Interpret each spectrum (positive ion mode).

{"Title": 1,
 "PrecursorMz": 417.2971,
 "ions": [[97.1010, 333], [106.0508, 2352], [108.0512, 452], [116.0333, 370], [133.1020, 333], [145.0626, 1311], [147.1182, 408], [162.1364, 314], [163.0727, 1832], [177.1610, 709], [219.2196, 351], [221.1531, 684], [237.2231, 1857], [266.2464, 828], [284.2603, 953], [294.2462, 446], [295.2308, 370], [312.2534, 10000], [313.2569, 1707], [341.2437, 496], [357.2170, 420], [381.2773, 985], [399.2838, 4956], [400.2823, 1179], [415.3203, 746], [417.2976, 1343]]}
Best ion formula, uncertain: C21H41N2O6+. A better scan would help confirm this. tR 345 s.

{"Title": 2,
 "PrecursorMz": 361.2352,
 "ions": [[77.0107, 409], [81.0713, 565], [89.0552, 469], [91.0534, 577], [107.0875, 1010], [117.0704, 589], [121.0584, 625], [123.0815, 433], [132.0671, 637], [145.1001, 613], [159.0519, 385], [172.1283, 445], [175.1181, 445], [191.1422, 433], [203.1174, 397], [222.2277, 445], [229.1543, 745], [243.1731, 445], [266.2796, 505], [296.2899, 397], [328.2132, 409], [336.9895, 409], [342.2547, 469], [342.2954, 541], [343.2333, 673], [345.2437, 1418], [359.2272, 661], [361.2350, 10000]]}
Best ion formula, uncertain: C20H34NaO4+. A better scan would help confirm this. tR 345 s.

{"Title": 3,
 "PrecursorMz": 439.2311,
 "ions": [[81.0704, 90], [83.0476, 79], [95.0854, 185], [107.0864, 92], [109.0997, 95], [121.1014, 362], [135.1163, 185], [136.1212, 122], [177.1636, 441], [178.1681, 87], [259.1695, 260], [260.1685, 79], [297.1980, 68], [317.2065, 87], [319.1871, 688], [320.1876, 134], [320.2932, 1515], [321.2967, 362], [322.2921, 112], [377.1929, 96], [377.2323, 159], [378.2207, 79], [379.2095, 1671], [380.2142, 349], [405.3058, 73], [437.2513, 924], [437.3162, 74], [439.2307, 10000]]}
C21H36NaO8+; most likely C21H36O8 as [M+Na]+. No structure assigned. tR 347 s.

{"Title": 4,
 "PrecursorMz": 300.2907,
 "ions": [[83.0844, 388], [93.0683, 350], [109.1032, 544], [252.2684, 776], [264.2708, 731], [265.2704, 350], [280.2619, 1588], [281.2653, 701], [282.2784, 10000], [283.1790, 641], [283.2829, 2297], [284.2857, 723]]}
Ion formula C18H38NO2+; adduct and structure open. A better scan would help confirm this. tR 347 s.

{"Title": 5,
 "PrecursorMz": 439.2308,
 "ions": [[79.0526, 134], [81.0701, 63, "C6H9+"], [95.0851, 148, "C7H11+"], [107.0886, 135], [109.1005, 77, "C8H13+"], [120.1015, 69], [121.1014, 204, "C9H13+"], [135.1172, 141, "C10H15+"], [149.1362, 65], [166.0975, 64], [177.1648, 495, "C13H21+"], [195.1765, 60], [259.1650, 194], [260.1704, 71], [297.1915, 58, "C13H29O7+ (C8H7NaO lost)"], [318.2162, 59], [319.1899, 671, "C19H27O4+ (C2H9NaO4 lost)"], [320.1905, 156], [320.2973, 1117], [321.2932, 324], [377.2313, 103, "C20H34NaO5+ (CH2O3 lost)"], [379.2104, 1262, "C19H32NaO6+ (C2H4O2 lost)"], [380.2151, 370], [381.2187, 65], [423.3261, 88], [437.1961, 88], [437.2510, 665], [439.2303, 10000, "C21H36NaO8+ precursor"]]}
Best ion formula, uncertain: C21H36NaO8+. A better scan would help confirm this. Confidence 0.87. tR 348 s.

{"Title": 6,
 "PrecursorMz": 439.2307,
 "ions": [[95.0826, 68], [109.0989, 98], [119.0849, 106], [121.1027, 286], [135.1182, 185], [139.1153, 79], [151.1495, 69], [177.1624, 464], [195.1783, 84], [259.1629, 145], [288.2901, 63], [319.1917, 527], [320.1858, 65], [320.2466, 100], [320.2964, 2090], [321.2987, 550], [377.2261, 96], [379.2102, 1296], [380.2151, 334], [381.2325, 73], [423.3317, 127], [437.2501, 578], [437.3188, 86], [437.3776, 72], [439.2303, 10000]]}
C21H36NaO8+; most likely C21H36O8 as [M+Na]+. No structure assigned. tR 349 s.

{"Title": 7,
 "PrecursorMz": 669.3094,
 "ions": [[89.0593, 267, "C4H9O2+"], [129.0660, 210], [131.0862, 513, "C10H11+"], [133.0856, 538], [142.0781, 194], [143.0846, 390], [145.1027, 237], [146.0934, 197], [157.1001, 347], [159.1185, 325], [171.1180, 257, "C13H15+"], [227.1797, 1466, "C17H23+"], [228.1819, 360], [287.2037, 298], [327.2014, 205, "C14H31O8+"], [345.2120, 270], [429.2255, 314, "C23H34NaO6+"], [489.2435, 568], [490.2536, 237, "C25H39NaO8+•"], [547.2885, 475, "C28H44NaO9+ (C3H6O5 lost)"], [549.2646, 854], [550.2641, 218], [607.3099, 388, "C30H48NaO11+ (CH2O3 lost)"], [608.3198, 235, "C30H49NaO11+•"], [609.2888, 2219, "C29H46NaO12+ (C2H4O2 lost)"], [610.2861, 704], [667.3338, 1015], [669.3088, 10000, "C31H50NaO14+ precursor"]]}
Best ion formula, uncertain: C31H50NaO14+. A better scan would help confirm this. Confidence 0.81. tR 350 s.

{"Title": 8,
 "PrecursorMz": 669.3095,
 "ions": [[133.0997, 383], [145.1009, 363, "C11H13+"], [171.1141, 576], [177.1116, 264], [199.1505, 303], [221.1358, 196], [227.1790, 1802, "C17H23+"], [228.1825, 654], [229.1877, 208], [243.1526, 199], [287.1978, 245, "C17H28NaO2+"], [327.1938, 262, "C19H28NaO3+"], [341.2116, 189, "C22H29O3+"], [345.2094, 225], [369.2017, 266], [429.2200, 673], [489.2448, 780], [549.2674, 1192, "C27H42NaO10+ (C4H8O4 lost)"], [550.2739, 225], [551.2733, 201], [607.3096, 373, "C30H48NaO11+ (CH2O3 lost)"], [609.2898, 2379, "C29H46NaO12+ (C2H4O2 lost)"], [610.2897, 930], [611.3014, 247], [666.3090, 206], [667.0663, 189], [667.3316, 703], [669.3094, 10000, "C31H50NaO14+ precursor"]]}
Best ion formula, uncertain: C31H50NaO14+. Confidence 0.71. tR 350 s.

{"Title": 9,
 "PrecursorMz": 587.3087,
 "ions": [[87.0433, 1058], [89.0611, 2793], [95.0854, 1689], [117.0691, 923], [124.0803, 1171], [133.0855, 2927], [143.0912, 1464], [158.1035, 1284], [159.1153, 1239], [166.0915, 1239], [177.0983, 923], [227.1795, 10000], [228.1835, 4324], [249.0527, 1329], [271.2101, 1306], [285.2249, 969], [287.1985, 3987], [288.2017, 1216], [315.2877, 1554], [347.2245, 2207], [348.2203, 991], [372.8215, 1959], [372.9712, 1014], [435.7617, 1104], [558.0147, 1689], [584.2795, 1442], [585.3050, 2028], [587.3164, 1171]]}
Best ion formula, uncertain: C29H47O12+. A better scan would help confirm this. tR 350 s.

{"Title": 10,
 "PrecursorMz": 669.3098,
 "ions": [[117.0705, 243, "C9H9+"], [133.1033, 210], [145.1017, 238, "C11H13+"], [157.0992, 180], [171.1151, 190], [173.1316, 167], [227.1801, 996, "C17H23+"], [228.1834, 392], [287.1959, 162], [288.2024, 135], [327.1998, 200], [341.2107, 152], [345.2088, 188], [369.2060, 250], [429.2267, 165, "C23H34NaO6+"], [433.2523, 140], [487.2676, 168, "C26H40NaO7+ (C5H10O7 lost)"], [489.2463, 411, "C25H38NaO8+ (C6H12O6 lost)"], [547.2881, 180, "C28H44NaO9+ (C3H6O5 lost)"], [549.2674, 963, "C27H42NaO10+ (C4H8O4 lost)"], [550.2684, 263], [589.3268, 150], [607.3091, 215, "C30H48NaO11+ (CH2O3 lost)"], [609.2882, 1395, "C29H46NaO12+ (C2H4O2 lost)"], [610.2884, 678], [622.3826, 143], [667.3286, 914], [669.3092, 10000, "C31H50NaO14+ precursor"]]}
Best ion formula, uncertain: C31H50NaO14+. Confidence 0.71. tR 351 s.

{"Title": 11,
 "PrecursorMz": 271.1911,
 "ions": [[81.0719, 2460], [84.0795, 476], [86.0617, 456], [93.0790, 933], [95.0856, 8589, "C7H11+ (C8H16O4 lost)"], [96.0903, 655], [109.0998, 1846], [110.1067, 436], [135.1190, 397], [147.1188, 516], [151.1485, 10000, "C11H19+ (C4H8O4 lost)"], [152.1455, 436], [169.1544, 317], [210.2252, 516], [211.1667, 1409], [219.0957, 436], [230.1446, 595], [254.2577, 317], [267.0959, 674], [268.2216, 456], [269.2531, 337]]}
Ion formula C15H27O4+; adduct and structure open. A better scan would help confirm this. Confidence 0.92. tR 351 s.
Candidates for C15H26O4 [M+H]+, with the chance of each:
methyl 2-acetyloxy-1-hexylcyclopentane-1-carboxylate, CCCCCCC1(C(=O)OC)CCCC1OC(C)=O (0.10)
CC(=O)OCCC1C(C)(C)CCCC1(C)OC(C)=O (0.06)
COC(=O)CCC1(C)C(C(=O)OC)CCC(C)C1C (0.04)
other (0.80)

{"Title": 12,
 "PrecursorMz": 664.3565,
 "ions": [[95.0875, 786], [133.0869, 1168], [143.0855, 1135, "C11H11+"], [149.1409, 906], [157.1013, 1015, "C12H13+"], [159.1159, 1005], [171.1164, 1343, "C13H15+"], [185.1364, 753], [227.1790, 10000, "C17H23+"], [228.1850, 1376], [282.2809, 983], [283.2794, 1343], [287.1999, 2981], [300.2893, 1899, "C18H38NO2+"], [309.1916, 786, "C14H29O7+"], [345.2112, 873], [347.2162, 1234], [407.2461, 764], [489.2441, 1484], [527.2809, 786], [547.2976, 1026, "C23H47O14+ (C8H7N lost)"], [549.2761, 1495], [587.3038, 5220], [588.3148, 2030, "C29H48O12+•"], [589.3210, 961], [607.3174, 1409], [609.2856, 1725], [664.3487, 2412, "C31H54NO14+ precursor"]]}
Best ion formula, uncertain: C31H54NO14+. Another ion of the same compound would help confirm this. Confidence 0.64. tR 351 s.

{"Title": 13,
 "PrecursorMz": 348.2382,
 "ions": [[81.0717, 2443], [84.0813, 647], [95.0847, 5093], [109.1011, 1399, "C8H13+"], [131.0868, 1378], [146.0685, 793], [149.1273, 1064], [151.1475, 10000, "C11H19+ (C6H15NO6 lost)"], [152.1496, 1545], [155.0885, 877], [165.0673, 793], [177.1281, 668, "C12H17O+ (C5H17NO5 lost)"], [187.1334, 605, "C10H19O3+ (C7H15NO3 lost)"], [197.1954, 668], [211.1696, 4719, "C13H23O2+ (C4H11NO4 lost)"], [212.1115, 751], [212.1730, 1148], [215.1872, 1190], [238.1206, 689], [243.1721, 814], [248.1186, 731], [271.1911, 9312, "C15H27O4+ (C2H7NO2 lost)"], [272.2024, 2776], [329.2483, 1378], [330.2584, 626], [333.2751, 835], [340.2052, 877], [346.3058, 939]]}
Best ion formula, uncertain: C17H34NO6+. Confidence 0.83. tR 351 s.

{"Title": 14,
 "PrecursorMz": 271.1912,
 "ions": [[81.0702, 3198, "C6H9+ (C9H18O4 lost)"], [82.0734, 878], [95.0856, 5898, "C7H11+ (C8H16O4 lost)"], [96.0881, 786], [109.1014, 2817, "C8H13+ (C7H14O4 lost)"], [123.1168, 419, "C9H15+ (C6H12O4 lost)"], [151.1476, 10000, "C11H19+ (C4H8O4 lost)"], [152.1513, 2661], [153.1269, 302], [169.1602, 524], [173.1160, 419], [211.1765, 1114], [212.1716, 328], [226.2557, 708], [227.2648, 341], [240.2754, 642], [253.7873, 393], [254.2863, 511], [269.2036, 432]]}
Best ion formula, uncertain: C15H27O4+. A better scan would help confirm this. Confidence 0.87. tR 352 s.

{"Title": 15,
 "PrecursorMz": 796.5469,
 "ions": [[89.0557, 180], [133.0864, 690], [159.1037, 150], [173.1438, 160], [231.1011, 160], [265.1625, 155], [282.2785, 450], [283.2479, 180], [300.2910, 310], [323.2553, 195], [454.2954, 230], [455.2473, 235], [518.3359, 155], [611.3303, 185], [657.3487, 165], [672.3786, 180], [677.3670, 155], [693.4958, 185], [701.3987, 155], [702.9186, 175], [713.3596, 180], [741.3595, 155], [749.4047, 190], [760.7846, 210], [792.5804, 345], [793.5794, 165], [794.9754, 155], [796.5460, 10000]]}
Best ion formula, uncertain: C42H80NNaO9P+. Another ion of the same compound would help confirm this. tR 354 s.

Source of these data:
Species: Homo sapiens
Instrument: maXis
Study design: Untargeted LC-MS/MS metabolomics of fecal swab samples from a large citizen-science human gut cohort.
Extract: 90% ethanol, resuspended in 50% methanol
Clinical group: unhealthy (not otherwise specified)
Material: feces
Study: AmericanGut3K dataset
Tags: Fecal
